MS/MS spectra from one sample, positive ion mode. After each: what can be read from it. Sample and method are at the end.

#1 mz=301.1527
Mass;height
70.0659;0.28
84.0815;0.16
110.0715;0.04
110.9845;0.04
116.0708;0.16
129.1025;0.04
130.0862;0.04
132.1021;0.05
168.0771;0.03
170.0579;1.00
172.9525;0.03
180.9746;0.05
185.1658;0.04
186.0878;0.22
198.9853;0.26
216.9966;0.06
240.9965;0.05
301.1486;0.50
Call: Fragments with one fitting formula: 116.0708 C5H10NO2+, 84.0815 C5H10N+, 70.0659 C4H8N+. Eluted at 0.3 min.

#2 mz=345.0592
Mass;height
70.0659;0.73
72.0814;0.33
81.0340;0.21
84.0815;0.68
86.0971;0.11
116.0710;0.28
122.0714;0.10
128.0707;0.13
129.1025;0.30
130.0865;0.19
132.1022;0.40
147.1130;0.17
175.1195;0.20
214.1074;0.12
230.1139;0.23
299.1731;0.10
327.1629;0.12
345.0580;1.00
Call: Ranked ion formulas (unconfirmed): C11H14N4O7P+ (score 0.47, explains 78%). Fragments with one fitting formula: 147.1130 C6H15N2O2+, 132.1022 C6H14NO2+, 130.0865 C6H12NO2+, 129.1025 C6H13N2O+, 128.0707 C6H10NO2+, 122.0714 C6H8N3+, 116.0710 C5H10NO2+, 86.0971 C5H12N+, 84.0815 C5H10N+, 81.0340 C5H5O+, 72.0814 C4H10N+, 70.0659 C4H8N+. Eluted at 0.3 min.

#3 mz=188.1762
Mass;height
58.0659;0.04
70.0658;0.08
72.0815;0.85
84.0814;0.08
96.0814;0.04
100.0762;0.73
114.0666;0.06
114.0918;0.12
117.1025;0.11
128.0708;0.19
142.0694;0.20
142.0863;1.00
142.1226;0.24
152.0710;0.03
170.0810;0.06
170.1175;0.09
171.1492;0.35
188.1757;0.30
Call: Tentatively N1-Acetylspermidine, CC(=O)NCCCNCCCCN (C9H21N3O, [M+H]+). Class: Carboximidic acids and derivatives. Confidence 0.58. Eluted at 0.3 min.
Ranked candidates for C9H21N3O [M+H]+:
N1-Acetylspermidine, CC(=O)NCCCNCCCCN, p=58%
N8-Acetylspermidine, CC(=O)NCCCCNCCCN, p=5%
not listed, p=37%
Peak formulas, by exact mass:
70.0658 = C4H8N+
72.0815 = C4H10N+
84.0814 = C5H10N+
100.0762 = C5H10NO+ loss of C4H12N2
114.0918 = C6H12NO+ loss of C3H10N2
117.1025 = C5H13N2O+ loss of C4H9N
142.1226 = C8H16NO+ loss of CH6N2
171.1492 = C9H19N2O+ loss of NH3
188.1757 = C9H22N3O+ (precursor)

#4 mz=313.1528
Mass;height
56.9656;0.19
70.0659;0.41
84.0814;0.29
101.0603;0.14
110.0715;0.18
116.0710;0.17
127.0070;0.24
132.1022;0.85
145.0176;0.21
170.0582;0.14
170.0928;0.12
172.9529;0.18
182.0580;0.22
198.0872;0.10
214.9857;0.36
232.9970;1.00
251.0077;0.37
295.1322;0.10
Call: Fragments with one fitting formula: 170.0928 C7H12N3O2+, 132.1022 C6H14NO2+, 116.0710 C5H10NO2+, 110.0715 C5H8N3+, 101.0603 C5H9O2+, 84.0814 C5H10N+, 70.0659 C4H8N+. Eluted at 0.3 min.

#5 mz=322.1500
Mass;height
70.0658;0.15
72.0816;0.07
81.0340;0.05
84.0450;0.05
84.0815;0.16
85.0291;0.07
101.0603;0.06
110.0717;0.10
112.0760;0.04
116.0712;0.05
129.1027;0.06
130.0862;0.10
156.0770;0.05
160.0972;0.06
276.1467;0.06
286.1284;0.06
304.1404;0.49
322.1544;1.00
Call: Ranked ion formulas (unconfirmed): C13H24NO8+ (score 0.83, explains 82%); C14H20N5O4+ (score 0.16, explains 96%). If right, neutral C13H23NO8, [M+H]+. If C13H24NO8+: assigned ions: 304.1404 C13H22NO7+, 286.1284 C13H20NO6+, 160.0972 C7H14NO3+, 130.0862 C6H12NO2+, 116.0712 C5H10NO2+, 112.0760 C6H10NO+, 101.0603 C5H9O2+, 85.0291 C4H5O2+, 84.0815 C5H10N+, 84.0450 C4H6NO+, 81.0340 C5H5O+, 72.0816 C4H10N+, 70.0658 C4H8N+. Mass differences fit H2O to 304.1404, C6H10O5 to 160.0972. Eluted at 0.4 min.

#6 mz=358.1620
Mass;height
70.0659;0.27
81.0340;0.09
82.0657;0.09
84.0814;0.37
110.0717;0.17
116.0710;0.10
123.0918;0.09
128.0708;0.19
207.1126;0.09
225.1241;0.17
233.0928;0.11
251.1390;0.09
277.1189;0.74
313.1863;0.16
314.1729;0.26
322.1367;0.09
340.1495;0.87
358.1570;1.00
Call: Mass differences fit CO2 to 314.1729. Fragments with one fitting formula: 128.0708 C6H10NO2+, 123.0918 C7H11N2+, 116.0710 C5H10NO2+, 110.0717 C5H8N3+, 84.0814 C5H10N+, 82.0657 C5H8N+, 81.0340 C5H5O+, 70.0659 C4H8N+. Eluted at 0.4 min.

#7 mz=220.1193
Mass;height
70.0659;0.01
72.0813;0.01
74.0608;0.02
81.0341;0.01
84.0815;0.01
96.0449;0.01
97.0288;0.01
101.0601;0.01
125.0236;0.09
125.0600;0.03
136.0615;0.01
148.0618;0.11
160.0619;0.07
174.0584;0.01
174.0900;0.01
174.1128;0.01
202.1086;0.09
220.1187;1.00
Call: Tentatively Zeatin, CC(=CCNc1nc[nH]c2ncnc1-2)CO (C10H13N5O, [M+H]+). Confidence 0.51. Eluted at 0.4 min.
Ranked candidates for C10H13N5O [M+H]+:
Zeatin, CC(=CCNc1nc[nH]c2ncnc1-2)CO, p=51%
[1-(7H-purin-6-yl)pyrrolidin-2-yl]methanol, OCC1CCCN1c1ncnc2nc[nH]c12, p=22%
1-(7H-purin-6-yl)piperidin-4-ol, OC1CCN(c2ncnc3nc[nH]c23)CC1, p=6%
not listed, p=21%
Peak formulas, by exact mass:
70.0659 = C4H8N+
72.0813 = C4H10N+
74.0608 = C3H8NO+
81.0341 = C5H5O+
84.0815 = C5H10N+
96.0449 = C5H6NO+
136.0615 = C5H6N5+ loss of C5H8O
148.0618 = C6H6N5+ loss of C4H8O
160.0619 = C7H6N5+ loss of C3H8O
174.0900 = C9H10N4+•
202.1086 = C10H12N5+ loss of H2O
220.1187 = C10H14N5O+ (precursor)

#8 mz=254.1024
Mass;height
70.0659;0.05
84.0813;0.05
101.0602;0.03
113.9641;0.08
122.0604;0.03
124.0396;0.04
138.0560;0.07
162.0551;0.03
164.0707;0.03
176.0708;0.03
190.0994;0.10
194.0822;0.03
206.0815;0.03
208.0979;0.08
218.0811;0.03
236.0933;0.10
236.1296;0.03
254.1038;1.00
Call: Likely formula C12H15NO5 ([M+H]+, ion C12H16NO5+). Confidence 0.82. Eluted at 0.4 min.
Ranked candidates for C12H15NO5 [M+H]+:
O=Cc1ccc2n1CC1(CC(O)C(CO)O1)OC2, p=45%
O=Cc1ccc2n1CC1(CC(O)C(O)CO1)OC2, p=4%
not listed, p=51%
Peak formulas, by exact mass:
70.0659 = C4H8N+
84.0813 = C5H10N+
101.0602 = C5H9O2+
122.0604 = C7H8NO+
124.0396 = C6H6NO2+
138.0560 = C7H8NO2+
162.0551 = C9H8NO2+ loss of C3H8O3
164.0707 = C9H10NO2+ loss of C3H6O3
176.0708 = C10H10NO2+ loss of C2H6O3
194.0822 = C10H12NO3+ loss of C2H4O2
206.0815 = C11H12NO3+ loss of CH4O2
208.0979 = C11H14NO3+ loss of CH2O2
218.0811 = C12H12NO3+ loss of 2 H2O
236.0933 = C12H14NO4+ loss of H2O
254.1038 = C12H16NO5+ (precursor)

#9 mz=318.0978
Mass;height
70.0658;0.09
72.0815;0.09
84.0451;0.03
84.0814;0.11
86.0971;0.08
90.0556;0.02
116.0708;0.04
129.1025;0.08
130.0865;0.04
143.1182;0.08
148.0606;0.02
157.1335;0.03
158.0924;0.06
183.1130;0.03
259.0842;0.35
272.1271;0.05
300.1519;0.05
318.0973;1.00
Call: Fragments with one fitting formula: 158.0924 C6H12N3O2+, 143.1182 C7H15N2O+, 130.0865 C6H12NO2+, 129.1025 C6H13N2O+, 116.0708 C5H10NO2+, 90.0556 C3H8NO2+, 86.0971 C5H12N+, 84.0814 C5H10N+, 84.0451 C4H6NO+, 72.0815 C4H10N+, 70.0658 C4H8N+. Eluted at 0.4 min.

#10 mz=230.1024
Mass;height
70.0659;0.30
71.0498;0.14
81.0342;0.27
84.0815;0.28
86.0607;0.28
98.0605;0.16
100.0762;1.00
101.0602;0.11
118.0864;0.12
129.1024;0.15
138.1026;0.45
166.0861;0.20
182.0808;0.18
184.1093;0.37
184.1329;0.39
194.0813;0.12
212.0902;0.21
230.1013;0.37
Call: Likely formula C10H15NO5 ([M+H]+, ion C10H16NO5+). Confidence 0.82. Eluted at 0.4 min.
Peak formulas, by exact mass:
70.0659 = C4H8N+
71.0498 = C4H7O+
81.0342 = C5H5O+
84.0815 = C5H10N+
86.0607 = C4H8NO+
98.0605 = C5H8NO+
100.0762 = C5H10NO+
101.0602 = C5H9O2+
118.0864 = C5H12NO2+
166.0861 = C9H12NO2+ loss of CH2O2 + H2O
182.0808 = C9H12NO3+ loss of CH4O2
194.0813 = C10H12NO3+ loss of 2 H2O
230.1013 = C10H16NO5+ (precursor)

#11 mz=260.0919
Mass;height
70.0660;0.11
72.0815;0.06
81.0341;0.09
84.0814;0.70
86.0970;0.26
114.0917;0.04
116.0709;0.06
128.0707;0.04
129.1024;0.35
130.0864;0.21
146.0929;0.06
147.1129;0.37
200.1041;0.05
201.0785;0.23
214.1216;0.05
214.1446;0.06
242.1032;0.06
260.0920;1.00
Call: Fragments with one fitting formula: 146.0929 C5H12N3O2+, 129.1024 C6H13N2O+, 128.0707 C6H10NO2+, 86.0970 C5H12N+, 84.0814 C5H10N+, 81.0341 C5H5O+, 72.0815 C4H10N+. Eluted at 0.5 min.

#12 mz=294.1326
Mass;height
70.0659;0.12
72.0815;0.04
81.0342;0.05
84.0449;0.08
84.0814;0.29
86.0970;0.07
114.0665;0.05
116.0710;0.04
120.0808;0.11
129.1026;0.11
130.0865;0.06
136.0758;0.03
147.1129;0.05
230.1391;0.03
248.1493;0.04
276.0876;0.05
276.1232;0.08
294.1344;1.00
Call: Ranked ion formulas (unconfirmed): C15H20NO5+ (score 0.81, explains 73%); C10H21ClN5O3+ (score 0.11, explains 88%). If right, neutral C15H19NO5, [M+H]+. If C15H20NO5+: assigned ions: 276.1232 C15H18NO4+, 136.0758 C8H10NO+, 130.0865 C6H12NO2+, 120.0808 C8H10N+, 116.0710 C5H10NO2+, 86.0970 C5H12N+, 84.0814 C5H10N+, 84.0449 C4H6NO+, 81.0342 C5H5O+, 72.0815 C4H10N+, 70.0659 C4H8N+. Mass differences fit H2O to 276.1232. Eluted at 0.5 min.

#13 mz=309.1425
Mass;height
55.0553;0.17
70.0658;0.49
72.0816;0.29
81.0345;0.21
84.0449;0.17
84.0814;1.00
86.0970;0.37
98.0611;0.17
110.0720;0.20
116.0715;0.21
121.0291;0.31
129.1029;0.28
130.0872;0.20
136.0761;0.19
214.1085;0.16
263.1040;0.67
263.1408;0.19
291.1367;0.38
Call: Fragments with one fitting formula: 136.0761 C8H10NO+, 130.0872 C6H12NO2+, 129.1029 C6H13N2O+, 116.0715 C5H10NO2+, 86.0970 C5H12N+, 84.0814 C5H10N+, 84.0449 C4H6NO+, 72.0816 C4H10N+, 70.0658 C4H8N+. Eluted at 0.5 min.

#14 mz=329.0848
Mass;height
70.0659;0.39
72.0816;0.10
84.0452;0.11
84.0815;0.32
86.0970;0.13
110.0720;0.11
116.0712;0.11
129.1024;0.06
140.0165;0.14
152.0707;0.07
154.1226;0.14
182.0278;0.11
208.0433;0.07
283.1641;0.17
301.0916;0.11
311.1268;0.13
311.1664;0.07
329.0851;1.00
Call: Mass differences fit CO to 301.0916. Fragments with one fitting formula: 116.0712 C5H10NO2+, 86.0970 C5H12N+, 84.0815 C5H10N+, 84.0452 C4H6NO+, 72.0816 C4H10N+, 70.0659 C4H8N+. Eluted at 0.5 min.

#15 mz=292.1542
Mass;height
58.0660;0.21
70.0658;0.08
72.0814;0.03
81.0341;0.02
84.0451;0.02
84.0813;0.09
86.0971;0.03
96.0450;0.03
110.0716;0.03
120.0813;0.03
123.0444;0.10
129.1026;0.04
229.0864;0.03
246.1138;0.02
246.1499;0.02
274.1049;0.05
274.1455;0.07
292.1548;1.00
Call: Mass differences fit H2O to 274.1455, CH2O2 to 246.1499, C2H6O to 246.1138. Fragments with one fitting formula: 129.1026 C6H13N2O+, 123.0444 C7H7O2+, 120.0813 C8H10N+, 110.0716 C5H8N3+, 96.0450 C5H6NO+, 86.0971 C5H12N+, 84.0813 C5H10N+, 84.0451 C4H6NO+, 81.0341 C5H5O+, 72.0814 C4H10N+, 70.0658 C4H8N+. Eluted at 0.5 min.

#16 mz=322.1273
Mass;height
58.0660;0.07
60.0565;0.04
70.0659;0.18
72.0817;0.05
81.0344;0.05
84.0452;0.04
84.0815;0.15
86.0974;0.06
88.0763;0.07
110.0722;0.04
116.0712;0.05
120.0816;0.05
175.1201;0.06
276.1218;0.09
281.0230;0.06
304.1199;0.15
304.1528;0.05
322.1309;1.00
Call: Mass differences fit CH2O2 to 276.1218. Fragments with one fitting formula: 120.0816 C8H10N+, 116.0712 C5H10NO2+, 88.0763 C4H10NO+, 84.0815 C5H10N+, 84.0452 C4H6NO+, 70.0659 C4H8N+. Eluted at 0.5 min.

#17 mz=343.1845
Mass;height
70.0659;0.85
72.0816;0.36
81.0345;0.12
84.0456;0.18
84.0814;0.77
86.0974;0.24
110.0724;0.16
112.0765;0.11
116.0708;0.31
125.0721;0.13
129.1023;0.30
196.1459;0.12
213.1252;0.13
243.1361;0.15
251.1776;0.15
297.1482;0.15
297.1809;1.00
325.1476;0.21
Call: Mass differences fit CH2O2 to 297.1809. Fragments with one fitting formula: 129.1023 C6H13N2O+, 116.0708 C5H10NO2+, 112.0765 C6H10NO+, 84.0814 C5H10N+, 72.0816 C4H10N+, 70.0659 C4H8N+. Eluted at 0.5 min.

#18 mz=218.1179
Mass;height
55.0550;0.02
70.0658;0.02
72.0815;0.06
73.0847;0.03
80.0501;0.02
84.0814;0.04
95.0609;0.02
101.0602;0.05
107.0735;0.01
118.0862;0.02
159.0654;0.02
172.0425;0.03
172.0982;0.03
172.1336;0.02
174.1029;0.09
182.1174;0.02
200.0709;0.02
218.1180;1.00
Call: Tentative composition C13H16NO2+. Confidence 0.66. Eluted at 0.5 min.
Ranked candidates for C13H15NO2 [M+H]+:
Securinine, O=C1C=C2C=CC3CC2(O1)C1CCCCN31, p=10%
not listed, p=90%
Peak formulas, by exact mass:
55.0550 = C4H7+
70.0658 = C4H8N+
72.0815 = C4H10N+
80.0501 = C5H6N+
84.0814 = C5H10N+
101.0602 = C5H9O2+
107.0735 = C7H9N+•
118.0862 = C5H12NO2+
218.1180 = C13H16NO2+ (precursor)

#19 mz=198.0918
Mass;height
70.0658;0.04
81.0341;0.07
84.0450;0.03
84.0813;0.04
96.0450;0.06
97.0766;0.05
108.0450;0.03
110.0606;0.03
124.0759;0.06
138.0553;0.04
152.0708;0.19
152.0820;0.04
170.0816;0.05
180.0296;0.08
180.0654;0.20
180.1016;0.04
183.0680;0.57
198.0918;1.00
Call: Unassigned. Eluted at 0.5 min.

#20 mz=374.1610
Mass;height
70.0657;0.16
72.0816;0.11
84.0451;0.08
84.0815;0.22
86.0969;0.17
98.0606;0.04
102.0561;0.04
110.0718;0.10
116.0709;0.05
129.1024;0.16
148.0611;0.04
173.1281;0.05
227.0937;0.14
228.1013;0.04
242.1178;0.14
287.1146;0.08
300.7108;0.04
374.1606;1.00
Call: Ranked ion formulas (unconfirmed): C21H20N5O2+ (score 0.43, explains 84%). Fragments with one fitting formula: 129.1024 C6H13N2O+, 116.0709 C5H10NO2+, 98.0606 C5H8NO+, 86.0969 C5H12N+, 84.0815 C5H10N+, 84.0451 C4H6NO+, 72.0816 C4H10N+, 70.0657 C4H8N+. Eluted at 0.5 min.

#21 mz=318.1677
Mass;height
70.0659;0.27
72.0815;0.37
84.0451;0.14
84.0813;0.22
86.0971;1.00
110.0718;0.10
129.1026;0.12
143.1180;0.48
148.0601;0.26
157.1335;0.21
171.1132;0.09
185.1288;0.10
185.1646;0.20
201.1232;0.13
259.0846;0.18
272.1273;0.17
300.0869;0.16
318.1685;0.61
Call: Mass differences fit C2H6O to 272.1273. Fragments with one fitting formula: 171.1132 C8H15N2O2+, 143.1180 C7H15N2O+, 129.1026 C6H13N2O+, 110.0718 C5H8N3+, 86.0971 C5H12N+, 84.0813 C5H10N+, 84.0451 C4H6NO+, 72.0815 C4H10N+, 70.0659 C4H8N+. Eluted at 0.5 min.

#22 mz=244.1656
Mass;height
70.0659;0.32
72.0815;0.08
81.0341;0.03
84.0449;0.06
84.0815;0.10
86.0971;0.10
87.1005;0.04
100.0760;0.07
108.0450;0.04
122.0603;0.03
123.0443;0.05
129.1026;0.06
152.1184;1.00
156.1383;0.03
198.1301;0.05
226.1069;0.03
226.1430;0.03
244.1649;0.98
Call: Ranked ion formulas (unconfirmed): C11H22N3O3+ (score 0.50, explains 86%). If right, neutral C11H21N3O3, [M+H]+. If C11H22N3O3+: assigned ions: 152.1184 C8H14N3+, 129.1026 C6H13N2O+, 123.0443 C7H7O2+, 100.0760 C5H10NO+, 86.0971 C5H12N+, 84.0815 C5H10N+, 84.0449 C4H6NO+, 72.0815 C4H10N+, 70.0659 C4H8N+. Eluted at 0.5 min.

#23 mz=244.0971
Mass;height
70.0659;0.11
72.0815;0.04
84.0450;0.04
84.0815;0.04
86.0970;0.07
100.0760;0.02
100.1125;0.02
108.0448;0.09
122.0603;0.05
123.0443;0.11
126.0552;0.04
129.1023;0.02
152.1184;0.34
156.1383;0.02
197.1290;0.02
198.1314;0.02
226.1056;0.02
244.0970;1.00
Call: Fragments with one fitting formula: 152.1184 C8H14N3+, 129.1023 C6H13N2O+, 126.0552 C6H8NO2+, 123.0443 C7H7O2+, 122.0603 C7H8NO+, 108.0448 C6H6NO+, 86.0970 C5H12N+, 84.0450 C4H6NO+, 72.0815 C4H10N+, 70.0659 C4H8N+. Eluted at 0.5 min.

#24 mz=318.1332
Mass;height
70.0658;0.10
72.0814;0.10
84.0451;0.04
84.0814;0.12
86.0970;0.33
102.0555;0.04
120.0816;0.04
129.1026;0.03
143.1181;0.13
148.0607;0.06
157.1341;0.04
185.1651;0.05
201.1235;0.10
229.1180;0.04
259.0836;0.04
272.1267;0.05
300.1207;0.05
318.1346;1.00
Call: Tentative composition C17H20NO5+. Another ion of the same compound would help confirm this. Confidence 0.76. Eluted at 0.6 min.
Peak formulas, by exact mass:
70.0658 = C4H8N+
72.0814 = C4H10N+
84.0451 = C4H6NO+
84.0814 = C5H10N+
86.0970 = C5H12N+
102.0555 = C4H8NO2+
120.0816 = C8H10N+
148.0607 = C5H10NO4+
259.0836 = C14H13NO4+•
318.1346 = C17H20NO5+ (precursor)

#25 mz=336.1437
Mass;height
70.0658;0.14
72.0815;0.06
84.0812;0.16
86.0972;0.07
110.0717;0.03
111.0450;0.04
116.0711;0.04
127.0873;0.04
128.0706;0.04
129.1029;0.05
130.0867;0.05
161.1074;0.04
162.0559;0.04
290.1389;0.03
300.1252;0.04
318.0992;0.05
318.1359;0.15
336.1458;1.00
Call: Tentative composition C17H22NO6+. Confidence 0.79. Eluted at 0.6 min.
Peak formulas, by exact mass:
70.0658 = C4H8N+
72.0815 = C4H10N+
84.0812 = C5H10N+
86.0972 = C5H12N+
111.0450 = C6H7O2+
116.0711 = C5H10NO2+
128.0706 = C6H10NO2+
130.0867 = C6H12NO2+
162.0559 = C9H8NO2+
290.1389 = C16H20NO4+ loss of CH2O2
336.1458 = C17H22NO6+ (precursor)

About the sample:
Sample origin: Homo sapiens
Instrument: Q Exactive
Study design: Pilot study of an anti-inflammatory diet in patients with active rheumatoid arthritis. Plasma and fecal samples were collected from each patient at three time points (T1, T2, T3) during the diet. Food items and blanks were also run.
Method: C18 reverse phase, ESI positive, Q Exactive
Extract: methanol-water (1:1)
Clinical group: rheumatoid arthritis
Treatment: anti-inflammatory diet
Time: visit T1
Material: feces
Project: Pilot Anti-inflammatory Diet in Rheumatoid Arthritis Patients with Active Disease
Keywords: rheumatoid arthritis, diet
